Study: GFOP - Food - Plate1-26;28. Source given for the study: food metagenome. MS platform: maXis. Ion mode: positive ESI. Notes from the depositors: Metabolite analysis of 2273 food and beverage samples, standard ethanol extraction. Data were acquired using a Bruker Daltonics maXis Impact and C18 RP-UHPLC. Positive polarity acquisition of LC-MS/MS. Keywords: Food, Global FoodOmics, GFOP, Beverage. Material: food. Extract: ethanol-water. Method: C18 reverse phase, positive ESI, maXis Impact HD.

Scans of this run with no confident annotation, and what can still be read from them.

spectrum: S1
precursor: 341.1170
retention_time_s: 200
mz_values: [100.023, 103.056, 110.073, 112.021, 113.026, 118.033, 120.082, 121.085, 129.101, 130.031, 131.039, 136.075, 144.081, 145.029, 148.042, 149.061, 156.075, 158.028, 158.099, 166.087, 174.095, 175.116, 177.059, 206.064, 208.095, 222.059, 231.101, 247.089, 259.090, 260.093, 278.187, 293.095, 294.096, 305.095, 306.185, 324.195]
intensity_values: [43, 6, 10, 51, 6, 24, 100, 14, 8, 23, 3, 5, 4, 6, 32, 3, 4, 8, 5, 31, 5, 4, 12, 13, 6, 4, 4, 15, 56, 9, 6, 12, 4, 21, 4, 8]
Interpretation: C15H21N2O5S+; most likely C15H20N2O5S as [M+H]+. No structure assigned. Likely class: Carboxylic acids and derivatives.
Structure candidates for C15H20N2O5S [M+H]+, most likely first: CC(O)C(NC(=O)CS)C(=O)NC(Cc1ccccc1)C(=O)O, p=5%; CS(=O)CCC(NC=O)C(=O)NC(Cc1ccccc1)C(=O)O (in silico), p=4%; O=C(CO)NC(CCS)C(=O)NC(Cc1ccccc1)C(=O)O, p=4%; CC(O)C(=O)NC(CS)C(=O)NC(Cc1ccccc1)C(=O)O (in silico), p=4%; CSC(CC(N)C(=O)NC(Cc1ccccc1)C(=O)O)C(=O)O (in silico), p=3%; none of these, p=80%
Peaks: 100.023: C4H6NS+; 112.021: C5H6NS+; 118.033: C4H8NOS+; 120.082: C8H10N+; 144.081: C10H10N+ loss of C5H11NO5S; 145.029: C9H5O2+ loss of C6H16N2O3S; 148.042: C5H10NO2S+ loss of C10H11NO3; 158.028: C6H8NO2S+ loss of C9H13NO3; 166.087: C9H12NO2+ loss of C6H9NO3S; 174.095: C8H16NOS+ loss of C7H5NO4; 177.059: C7H13O3S+ loss of C8H8N2O2; 206.064: C11H12NOS+ loss of C4H9NO4; 222.059: C11H12NO2S+ loss of C4H9NO3; 259.090: C14H15N2OS+ loss of CH6O4; 293.095: C14H17N2O3S+ loss of CH4O2; 305.095: C15H17N2O3S+ loss of 2 H2O

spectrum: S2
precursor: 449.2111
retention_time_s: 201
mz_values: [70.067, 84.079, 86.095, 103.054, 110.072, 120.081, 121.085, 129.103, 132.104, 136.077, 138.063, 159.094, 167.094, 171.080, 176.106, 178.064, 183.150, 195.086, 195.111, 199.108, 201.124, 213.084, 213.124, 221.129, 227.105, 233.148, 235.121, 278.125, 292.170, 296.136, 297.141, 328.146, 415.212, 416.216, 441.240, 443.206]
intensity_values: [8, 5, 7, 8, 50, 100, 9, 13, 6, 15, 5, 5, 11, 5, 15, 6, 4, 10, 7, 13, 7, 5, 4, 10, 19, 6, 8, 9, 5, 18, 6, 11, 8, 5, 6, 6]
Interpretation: Low-mass fragments fit 129.103 C6H13N2O+, 120.081 C8H10N+, 103.054 C8H7+.

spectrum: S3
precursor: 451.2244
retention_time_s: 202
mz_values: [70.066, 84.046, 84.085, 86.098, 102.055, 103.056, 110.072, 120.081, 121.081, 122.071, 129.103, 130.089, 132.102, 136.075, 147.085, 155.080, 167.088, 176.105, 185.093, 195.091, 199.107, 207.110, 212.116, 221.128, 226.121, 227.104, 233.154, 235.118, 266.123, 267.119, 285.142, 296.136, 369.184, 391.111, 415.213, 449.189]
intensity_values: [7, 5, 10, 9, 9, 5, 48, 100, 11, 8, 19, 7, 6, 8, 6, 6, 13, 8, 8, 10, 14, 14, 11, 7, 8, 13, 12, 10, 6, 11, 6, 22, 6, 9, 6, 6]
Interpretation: Low-mass fragments fit 132.102 C6H14NO2+, 122.071 C6H8N3+, 120.081 C8H10N+, 102.055 C4H8NO2+, 70.066 C4H8N+.

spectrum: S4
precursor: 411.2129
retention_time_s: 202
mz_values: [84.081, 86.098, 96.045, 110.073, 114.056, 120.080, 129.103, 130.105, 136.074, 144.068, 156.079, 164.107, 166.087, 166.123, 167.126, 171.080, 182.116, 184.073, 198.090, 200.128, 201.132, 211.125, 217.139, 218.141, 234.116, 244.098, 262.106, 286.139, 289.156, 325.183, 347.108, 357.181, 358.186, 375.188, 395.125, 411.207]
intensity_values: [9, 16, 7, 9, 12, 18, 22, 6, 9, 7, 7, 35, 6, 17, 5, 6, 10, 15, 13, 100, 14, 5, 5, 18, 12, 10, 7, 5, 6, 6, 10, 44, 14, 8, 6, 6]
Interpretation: Formula candidates: C19H28N6NaO3+, score 0.20. Losses from the precursor: 3 H2O to 357.181. Low-mass fragments fit 166.123 C10H16NO+, 129.103 C6H13N2O+, 120.080 C8H10N+, 114.056 C5H8NO2+, 96.045 C5H6NO+, 84.081 C5H10N+.

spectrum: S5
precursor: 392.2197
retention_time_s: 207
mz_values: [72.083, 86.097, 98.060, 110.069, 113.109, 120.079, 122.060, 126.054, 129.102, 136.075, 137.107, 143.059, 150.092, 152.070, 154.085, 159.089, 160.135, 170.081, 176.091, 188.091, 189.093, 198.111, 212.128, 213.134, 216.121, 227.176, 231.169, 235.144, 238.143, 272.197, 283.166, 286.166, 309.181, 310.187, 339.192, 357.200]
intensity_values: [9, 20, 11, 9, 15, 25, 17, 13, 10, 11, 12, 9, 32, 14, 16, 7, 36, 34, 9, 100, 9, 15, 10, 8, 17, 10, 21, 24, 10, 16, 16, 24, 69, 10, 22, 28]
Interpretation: Low-mass fragments fit 150.092 C9H12NO+, 86.097 C5H12N+.

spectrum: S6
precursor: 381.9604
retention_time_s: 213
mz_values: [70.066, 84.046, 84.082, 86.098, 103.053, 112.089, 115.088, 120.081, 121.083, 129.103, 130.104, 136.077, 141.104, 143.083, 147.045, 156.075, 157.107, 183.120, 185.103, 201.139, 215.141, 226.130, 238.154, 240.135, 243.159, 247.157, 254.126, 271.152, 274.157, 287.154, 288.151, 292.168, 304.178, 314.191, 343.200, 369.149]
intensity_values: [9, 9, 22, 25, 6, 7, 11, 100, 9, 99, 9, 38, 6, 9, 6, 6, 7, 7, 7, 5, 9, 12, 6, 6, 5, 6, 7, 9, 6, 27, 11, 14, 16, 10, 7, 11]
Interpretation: Low-mass fragments fit 136.077 C8H10NO+, 129.103 C6H13N2O+, 120.081 C8H10N+, 86.098 C5H12N+, 84.046 C4H6NO+, 70.066 C4H8N+.

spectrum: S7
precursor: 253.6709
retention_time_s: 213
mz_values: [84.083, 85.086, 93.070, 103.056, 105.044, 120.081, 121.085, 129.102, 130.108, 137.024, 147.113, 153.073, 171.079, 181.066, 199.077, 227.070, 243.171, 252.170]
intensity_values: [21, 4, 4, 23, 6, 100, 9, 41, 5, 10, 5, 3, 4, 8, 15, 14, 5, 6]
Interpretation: No confident match or formula.

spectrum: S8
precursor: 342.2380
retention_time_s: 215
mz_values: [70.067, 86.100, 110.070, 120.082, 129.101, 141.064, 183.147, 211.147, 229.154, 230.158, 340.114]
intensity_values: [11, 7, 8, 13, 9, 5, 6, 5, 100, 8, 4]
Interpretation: C17H32N3O4+; most likely C17H31N3O4 as [M+H]+. No structure assigned. A better scan would help confirm this.
Peaks: 120.082: C8H10N+; 229.154: C11H21N2O3+ loss of C6H11NO

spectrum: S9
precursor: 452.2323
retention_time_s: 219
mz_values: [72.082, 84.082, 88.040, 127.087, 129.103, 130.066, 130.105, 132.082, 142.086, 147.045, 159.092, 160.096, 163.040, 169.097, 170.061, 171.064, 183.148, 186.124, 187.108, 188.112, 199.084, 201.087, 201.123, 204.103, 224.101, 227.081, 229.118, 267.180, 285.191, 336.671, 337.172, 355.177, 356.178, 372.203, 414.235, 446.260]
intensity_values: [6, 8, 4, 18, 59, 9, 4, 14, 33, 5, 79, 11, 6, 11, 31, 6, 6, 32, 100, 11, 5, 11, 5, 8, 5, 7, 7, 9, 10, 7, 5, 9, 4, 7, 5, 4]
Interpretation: Low-mass fragments fit 159.092 C10H11N2+, 130.066 C9H8N+, 129.103 C6H13N2O+, 72.082 C4H10N+.

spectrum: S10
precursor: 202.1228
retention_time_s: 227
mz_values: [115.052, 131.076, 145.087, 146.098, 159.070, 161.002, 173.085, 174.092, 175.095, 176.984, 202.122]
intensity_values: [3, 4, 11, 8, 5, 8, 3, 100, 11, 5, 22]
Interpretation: Best ion formula, uncertain: C13H16NO+. May be an in-source fragment.
Peaks: 146.098: C10H12N+ loss of C3H4O; 174.092: C11H12NO+ loss of C2H4; 202.122: C13H16NO+ (precursor)

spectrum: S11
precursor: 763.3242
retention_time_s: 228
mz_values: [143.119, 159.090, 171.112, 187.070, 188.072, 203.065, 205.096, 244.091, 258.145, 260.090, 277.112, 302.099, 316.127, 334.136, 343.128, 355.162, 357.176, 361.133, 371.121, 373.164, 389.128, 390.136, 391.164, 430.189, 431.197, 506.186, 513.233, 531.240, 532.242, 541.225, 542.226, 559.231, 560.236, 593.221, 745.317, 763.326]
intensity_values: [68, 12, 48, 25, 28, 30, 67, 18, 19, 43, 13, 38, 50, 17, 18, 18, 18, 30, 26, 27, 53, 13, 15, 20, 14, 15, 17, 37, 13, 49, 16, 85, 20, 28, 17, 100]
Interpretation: Best ion formula, uncertain: C33H47N8O13+.
Peaks: 143.119: C7H15N2O+; 187.070: C5H9N5O3+•; 188.072: C11H10NO2+; 203.065: C5H9N5O4+•; 205.096: C9H11N5O+•; 260.090: C10H10N7O2+; 745.317: C33H45N8O12+ loss of H2O; 763.326: C33H47N8O13+ (precursor)

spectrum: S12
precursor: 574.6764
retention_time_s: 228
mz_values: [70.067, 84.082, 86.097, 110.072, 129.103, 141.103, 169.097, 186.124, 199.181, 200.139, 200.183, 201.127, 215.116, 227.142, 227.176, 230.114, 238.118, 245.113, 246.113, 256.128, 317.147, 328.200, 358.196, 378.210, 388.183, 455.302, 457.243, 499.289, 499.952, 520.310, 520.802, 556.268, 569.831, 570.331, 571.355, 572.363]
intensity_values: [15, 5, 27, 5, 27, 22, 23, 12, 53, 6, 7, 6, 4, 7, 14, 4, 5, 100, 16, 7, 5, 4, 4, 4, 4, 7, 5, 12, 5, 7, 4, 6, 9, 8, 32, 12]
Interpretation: Low-mass fragments fit 141.103 C7H13N2O+, 86.097 C5H12N+.

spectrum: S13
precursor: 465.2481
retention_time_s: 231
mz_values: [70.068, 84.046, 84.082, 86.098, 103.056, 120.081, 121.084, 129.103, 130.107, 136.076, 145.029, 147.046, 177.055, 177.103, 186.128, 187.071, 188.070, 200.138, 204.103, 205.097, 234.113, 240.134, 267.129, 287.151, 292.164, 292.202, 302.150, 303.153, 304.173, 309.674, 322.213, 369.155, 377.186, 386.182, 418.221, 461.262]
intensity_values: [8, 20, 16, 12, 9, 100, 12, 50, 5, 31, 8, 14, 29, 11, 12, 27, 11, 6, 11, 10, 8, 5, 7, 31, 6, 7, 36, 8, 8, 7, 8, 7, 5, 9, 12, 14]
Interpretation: Low-mass fragments fit 129.103 C6H13N2O+, 120.081 C8H10N+.

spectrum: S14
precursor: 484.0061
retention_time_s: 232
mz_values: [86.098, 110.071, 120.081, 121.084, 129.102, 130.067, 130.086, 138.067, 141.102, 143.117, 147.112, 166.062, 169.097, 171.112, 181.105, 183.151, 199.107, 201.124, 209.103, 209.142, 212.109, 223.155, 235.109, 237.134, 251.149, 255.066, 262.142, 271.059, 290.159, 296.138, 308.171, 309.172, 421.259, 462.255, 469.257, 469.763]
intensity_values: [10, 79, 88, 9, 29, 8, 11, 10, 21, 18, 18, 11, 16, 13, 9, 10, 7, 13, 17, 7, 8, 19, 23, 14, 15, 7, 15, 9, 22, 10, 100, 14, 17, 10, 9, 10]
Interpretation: Low-mass fragments fit 120.081 C8H10N+, 110.071 C5H8N3+.

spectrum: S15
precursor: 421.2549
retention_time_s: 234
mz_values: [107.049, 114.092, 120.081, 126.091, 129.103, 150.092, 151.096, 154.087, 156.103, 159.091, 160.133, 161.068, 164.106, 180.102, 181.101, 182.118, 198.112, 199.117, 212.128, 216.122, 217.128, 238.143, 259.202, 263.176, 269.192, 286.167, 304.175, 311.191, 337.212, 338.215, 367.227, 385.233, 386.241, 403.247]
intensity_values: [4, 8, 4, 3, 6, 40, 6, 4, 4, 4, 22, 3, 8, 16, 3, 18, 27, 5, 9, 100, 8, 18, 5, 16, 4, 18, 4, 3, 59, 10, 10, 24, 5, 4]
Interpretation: Best ion formula, uncertain: C19H37N2O8+.
Structure candidates for C19H36N2O8 [M+H]+, most likely first: CCOC(=O)C(CC(C)C)NC(=O)C(NCC(=O)C(O)C(O)C(O)CO)C(C)C (in silico), p=11%; none of these, p=89%
Peaks: 107.049: C7H7O+; 114.092: C6H12NO+; 120.081: C8H10N+; 129.103: C6H13N2O+; 150.092: C9H12NO+; 159.091: C10H11N2+; 160.133: C8H18NO2+; 180.102: C10H14NO2+; 182.118: C10H16NO2+; 198.112: C10H16NO3+; 212.128: C11H18NO3+; 216.122: C10H18NO4+; 259.202: C13H27N2O3+ loss of C6H10O5; 286.167: C14H24NO5+ loss of C5H13NO3; 304.175: C14H26NO6+ loss of C5H11NO2; 337.212: C18H29N2O4+ loss of CH8O4; 385.233: C19H33N2O6+ loss of 2 H2O; 403.247: C19H35N2O7+ loss of H2O

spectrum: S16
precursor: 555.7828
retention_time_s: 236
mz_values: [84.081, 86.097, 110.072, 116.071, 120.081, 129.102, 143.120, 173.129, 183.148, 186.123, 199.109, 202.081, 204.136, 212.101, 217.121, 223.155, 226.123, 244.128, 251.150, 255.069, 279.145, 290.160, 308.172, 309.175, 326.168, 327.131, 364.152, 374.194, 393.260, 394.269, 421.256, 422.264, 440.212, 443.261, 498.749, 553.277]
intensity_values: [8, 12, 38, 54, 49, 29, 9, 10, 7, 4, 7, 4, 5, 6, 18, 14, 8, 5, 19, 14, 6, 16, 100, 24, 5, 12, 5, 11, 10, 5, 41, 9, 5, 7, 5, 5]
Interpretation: Low-mass fragments fit 120.081 C8H10N+, 116.071 C5H10NO2+, 86.097 C5H12N+, 84.081 C5H10N+.
